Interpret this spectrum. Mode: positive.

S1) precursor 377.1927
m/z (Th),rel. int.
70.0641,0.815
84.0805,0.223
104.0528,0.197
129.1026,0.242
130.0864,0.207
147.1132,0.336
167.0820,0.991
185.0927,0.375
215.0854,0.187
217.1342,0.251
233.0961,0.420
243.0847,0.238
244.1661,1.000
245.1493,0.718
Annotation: Losses from the precursor: C5H8O4 to 245.1493. Fragments with one fitting formula: 84.0805 C5H10N+, 70.0641 C4H8N+. Commonly read as 84.0805 (lysine or pipecolate immonium), 70.0641 (proline immonium), though other structures fit. Formula: undetermined. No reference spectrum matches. RT 4.0 min.

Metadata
Source: Burkholderia dolosa
Acquired on: impact II
Preparation in this study: Culture extracts by ethyl acetate or SPE, LC-MS/MS on a Bruker impact II QTOF, centroided mzXML, feature-based molecular networking with MZmine 2.
Sample metadata: time: 48 h; medium: LB; extract: solid-phase extraction; strain: AU0158
Dataset: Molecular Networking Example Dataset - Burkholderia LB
Keywords: Burkholderia, ornibactin
